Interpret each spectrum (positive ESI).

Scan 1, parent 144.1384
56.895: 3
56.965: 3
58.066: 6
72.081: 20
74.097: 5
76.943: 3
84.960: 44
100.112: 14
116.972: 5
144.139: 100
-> Ion formula C8H18NO+; adduct and structure open. Eluted at 0.5 min.

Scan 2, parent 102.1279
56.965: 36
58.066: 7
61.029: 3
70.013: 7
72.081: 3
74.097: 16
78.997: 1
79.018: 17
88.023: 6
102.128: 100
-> Best ion formula, uncertain: C6H16N+. This scan alone may not settle the call. Eluted at 0.6 min.

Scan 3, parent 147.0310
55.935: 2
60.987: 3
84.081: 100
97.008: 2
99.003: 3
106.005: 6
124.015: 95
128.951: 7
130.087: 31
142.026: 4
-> No annotation. Eluted at 1.2 min.

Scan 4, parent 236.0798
88.058: 2
133.017: 3 "C5H6KN2+"
149.012: 53 "C5H6KN2O+"
162.043: 4 "C6H9KN3+"
176.059: 3 "C7H11KN3+"
177.067: 14
183.824: 2
192.090: 4 "C8H15KN3+"
236.080: 100 "C9H15KN3O2+ precursor"
-> [M+K]+ of C9H15N3O2; best candidate, uncertain: Hercynine, C[N+](C)(C)C(Cc1cnc[nH]1)C(=O)[O-]. This ion alone may not settle the call. Eluted at 1.2 min.

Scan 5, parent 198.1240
60.081: 22 "C3H10N+ protonated trimethylamine"
68.050: 7 "C4H6N+"
95.061: 100 "C5H7N2+"
154.134: 50 "C8H16N3+"
198.124: 27 "C9H16N3O2+ precursor"
-> Likely Hercynine, C[N+](C)(C)C(Cc1cnc[nH]1)C(=O)[O-] (C9H15N3O2, [M+H]+). Eluted at 1.2 min.
Possible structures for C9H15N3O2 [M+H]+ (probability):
  Hercynine, C[N+](C)(C)C(Cc1cnc[nH]1)C(=O)[O-] 71%
  something else 29%

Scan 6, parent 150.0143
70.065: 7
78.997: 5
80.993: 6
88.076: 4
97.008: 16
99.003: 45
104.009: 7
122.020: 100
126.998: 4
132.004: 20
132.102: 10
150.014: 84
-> Mass differences fit H2O to 132.004, CO to 122.020. Eluted at 1.2 min.

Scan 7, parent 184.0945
60.081: 3
86.097: 19 "C5H12N+"
98.984: 3
125.001: 17
125.021: 100 "C4H6NaO3+"
184.095: 41 "C7H15NNaO3+ precursor"
-> [M+Na]+ of C7H15NO3; best candidate, uncertain: Carnitine, C[N+](C)(C)CC(O)CC(=O)O. Eluted at 1.3 min.
Possible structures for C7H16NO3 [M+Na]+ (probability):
  Carnitine, C[N+](C)(C)CC(O)CC(=O)O 64%
  something else 36%

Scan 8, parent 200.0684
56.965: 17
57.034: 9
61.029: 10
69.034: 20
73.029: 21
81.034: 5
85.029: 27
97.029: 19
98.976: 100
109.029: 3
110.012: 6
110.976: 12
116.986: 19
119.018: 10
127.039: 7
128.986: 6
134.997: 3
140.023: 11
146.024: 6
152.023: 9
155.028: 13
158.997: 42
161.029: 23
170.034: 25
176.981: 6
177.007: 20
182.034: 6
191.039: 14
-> Ion formula C7H15KNO3+; adduct and structure open. This ion alone may not settle the call. Much of the strong signal is not assigned to this ion. Eluted at 1.3 min.

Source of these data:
Species: Eurotium cristatum
Dataset: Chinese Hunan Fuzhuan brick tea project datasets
